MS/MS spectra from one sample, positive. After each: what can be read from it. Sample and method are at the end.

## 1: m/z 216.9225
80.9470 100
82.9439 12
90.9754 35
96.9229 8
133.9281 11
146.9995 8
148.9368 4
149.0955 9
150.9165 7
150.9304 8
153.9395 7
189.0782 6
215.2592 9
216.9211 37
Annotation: Reads as salt cluster ion (C2O2ClF3Na3+). Confidence 0.97. RT 13.8 min.

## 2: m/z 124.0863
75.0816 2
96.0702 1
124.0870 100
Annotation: Ion formula C6H10N3+; adduct and structure open. A better scan would help confirm this. RT 13.1 min.

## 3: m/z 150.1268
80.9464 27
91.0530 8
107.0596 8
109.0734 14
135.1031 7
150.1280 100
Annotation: Tentative composition C10H16N+. A better scan would help confirm this. RT 13.4 min.

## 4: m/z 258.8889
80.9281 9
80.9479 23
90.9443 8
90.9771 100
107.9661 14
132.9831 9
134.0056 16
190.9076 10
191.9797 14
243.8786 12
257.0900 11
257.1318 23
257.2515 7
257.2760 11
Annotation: Reads as inorganic or metal-containing ion. A better scan would help confirm this. Confidence 0.77. RT 13.2 min.

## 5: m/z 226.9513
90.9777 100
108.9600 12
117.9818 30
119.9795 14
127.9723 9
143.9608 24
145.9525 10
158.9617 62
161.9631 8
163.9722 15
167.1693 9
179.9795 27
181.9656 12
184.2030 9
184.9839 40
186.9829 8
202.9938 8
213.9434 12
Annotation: Reads as inorganic or metal-containing ion. Confidence 0.80. RT 13.2 min.

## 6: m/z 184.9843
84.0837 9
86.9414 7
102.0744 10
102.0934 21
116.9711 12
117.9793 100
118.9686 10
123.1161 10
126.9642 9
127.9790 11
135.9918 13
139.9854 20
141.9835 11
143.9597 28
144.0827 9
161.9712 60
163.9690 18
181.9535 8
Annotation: Reads as inorganic or metal-containing ion. Confidence 0.80. RT 13.9 min.

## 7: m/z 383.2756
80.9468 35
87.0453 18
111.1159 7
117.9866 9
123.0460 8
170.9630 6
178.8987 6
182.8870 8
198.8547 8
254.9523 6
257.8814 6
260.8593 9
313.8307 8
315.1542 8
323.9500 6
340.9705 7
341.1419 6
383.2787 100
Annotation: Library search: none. No confident formula. RT 13.5 min.

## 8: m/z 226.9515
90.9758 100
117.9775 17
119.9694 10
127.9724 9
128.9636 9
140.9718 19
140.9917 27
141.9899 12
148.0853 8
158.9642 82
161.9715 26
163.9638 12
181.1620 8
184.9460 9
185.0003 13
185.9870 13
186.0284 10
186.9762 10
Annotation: Reads as inorganic or metal-containing ion. A better scan would help confirm this. Confidence 0.78. RT 13.7 min.

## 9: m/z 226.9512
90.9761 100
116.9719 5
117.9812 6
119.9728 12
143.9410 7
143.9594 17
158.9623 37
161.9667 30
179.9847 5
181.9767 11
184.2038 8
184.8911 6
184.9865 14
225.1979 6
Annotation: Reads as inorganic or metal-containing ion. Confidence 0.80. RT 13.7 min.

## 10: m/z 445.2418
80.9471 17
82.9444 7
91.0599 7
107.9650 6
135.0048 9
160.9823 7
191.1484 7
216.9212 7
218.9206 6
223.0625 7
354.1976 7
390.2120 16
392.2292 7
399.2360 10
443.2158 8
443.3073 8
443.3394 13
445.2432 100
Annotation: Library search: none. No confident formula. Losses from the precursor: CH2O2 to 399.2360. RT 13.0 min.

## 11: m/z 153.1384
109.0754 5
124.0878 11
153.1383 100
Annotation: Tentative composition C9H17N2+. A better scan would help confirm this. RT 12.9 min.

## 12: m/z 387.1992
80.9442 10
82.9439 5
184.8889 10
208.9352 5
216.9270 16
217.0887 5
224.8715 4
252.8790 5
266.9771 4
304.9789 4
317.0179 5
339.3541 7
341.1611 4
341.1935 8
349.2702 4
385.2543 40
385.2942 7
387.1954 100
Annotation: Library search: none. No confident formula. Losses from the precursor: CH2O2 to 341.1935. RT 13.2 min.

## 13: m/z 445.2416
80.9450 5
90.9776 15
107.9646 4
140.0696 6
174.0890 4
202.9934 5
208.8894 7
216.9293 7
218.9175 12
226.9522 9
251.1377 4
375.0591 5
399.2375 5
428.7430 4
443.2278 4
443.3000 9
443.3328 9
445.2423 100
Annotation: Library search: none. No confident formula. Losses from the precursor: CH2O2 to 399.2375. RT 13.5 min.

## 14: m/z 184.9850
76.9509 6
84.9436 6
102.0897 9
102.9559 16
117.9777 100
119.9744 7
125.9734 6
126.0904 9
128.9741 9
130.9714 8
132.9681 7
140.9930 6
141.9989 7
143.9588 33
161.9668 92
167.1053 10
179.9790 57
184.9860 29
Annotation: Reads as inorganic or metal-containing ion. Confidence 0.80. RT 12.8 min.

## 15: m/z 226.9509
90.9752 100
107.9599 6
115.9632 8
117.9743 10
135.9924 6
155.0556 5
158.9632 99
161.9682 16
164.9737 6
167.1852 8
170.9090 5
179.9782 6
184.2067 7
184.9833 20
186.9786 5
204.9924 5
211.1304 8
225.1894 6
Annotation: Reads as inorganic or metal-containing ion. Confidence 0.80. RT 13.7 min.

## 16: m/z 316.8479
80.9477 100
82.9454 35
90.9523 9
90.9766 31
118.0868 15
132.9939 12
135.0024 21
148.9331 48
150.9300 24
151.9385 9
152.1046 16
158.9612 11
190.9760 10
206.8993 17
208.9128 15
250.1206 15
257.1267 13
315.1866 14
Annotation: Reads as inorganic or metal-containing ion. A better scan would help confirm this. Confidence 0.73. RT 13.8 min.

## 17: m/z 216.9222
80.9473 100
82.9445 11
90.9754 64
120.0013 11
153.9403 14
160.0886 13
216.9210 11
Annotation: Reads as salt cluster ion (C2O2ClF3Na3+). Confidence 0.97. RT 13.2 min.

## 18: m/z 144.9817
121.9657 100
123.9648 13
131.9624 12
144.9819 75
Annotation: Reads as inorganic or metal-containing ion. Confidence 0.80. RT 13.8 min.

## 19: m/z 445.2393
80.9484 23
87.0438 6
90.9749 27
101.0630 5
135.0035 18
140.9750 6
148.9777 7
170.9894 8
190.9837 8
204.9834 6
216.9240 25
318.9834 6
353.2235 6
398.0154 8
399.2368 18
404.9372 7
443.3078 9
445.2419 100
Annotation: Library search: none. No confident formula. Losses from the precursor: CH2O2 to 399.2368. RT 13.4 min.

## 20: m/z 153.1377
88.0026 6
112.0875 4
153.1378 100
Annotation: Tentative composition C9H17N2+. A better scan would help confirm this. RT 13.9 min.

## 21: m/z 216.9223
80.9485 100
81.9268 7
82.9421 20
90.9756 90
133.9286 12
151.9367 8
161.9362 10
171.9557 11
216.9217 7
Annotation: Reads as salt cluster ion (C2O2ClF3Na3+). Confidence 0.97. RT 13.7 min.

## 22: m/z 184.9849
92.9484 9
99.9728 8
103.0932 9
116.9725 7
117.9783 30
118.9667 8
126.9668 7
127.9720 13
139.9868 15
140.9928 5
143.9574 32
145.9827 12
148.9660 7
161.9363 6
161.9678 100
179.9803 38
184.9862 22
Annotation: Reads as inorganic or metal-containing ion. Confidence 0.80. RT 13.9 min.

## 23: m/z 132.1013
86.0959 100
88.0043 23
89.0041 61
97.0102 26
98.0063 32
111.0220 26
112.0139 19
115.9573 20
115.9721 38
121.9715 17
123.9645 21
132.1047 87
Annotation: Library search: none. No confident formula. Losses from the precursor: CH2O2 to 86.0959. RT 12.8 min.

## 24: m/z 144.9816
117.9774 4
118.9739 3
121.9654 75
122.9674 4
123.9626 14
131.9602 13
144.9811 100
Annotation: Reads as inorganic or metal-containing ion. Confidence 0.80. RT 13.9 min.

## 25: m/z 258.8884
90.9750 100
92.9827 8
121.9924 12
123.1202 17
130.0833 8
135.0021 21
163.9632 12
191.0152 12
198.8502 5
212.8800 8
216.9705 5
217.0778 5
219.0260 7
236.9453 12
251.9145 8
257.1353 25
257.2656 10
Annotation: Reads as inorganic or metal-containing ion. A better scan would help confirm this. Confidence 0.74. RT 13.2 min.

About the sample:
Organism: Mus musculus
Mass spectrometer: Bruker impact HD (Q-TOF)
Time: embryonic day 17.5
Dataset: Maternal and fetal metabolites during MIA (mouse) Streptomycin/control E17.5
Keywords: microbiome, fetomaternal, pregnancy, antibiotics
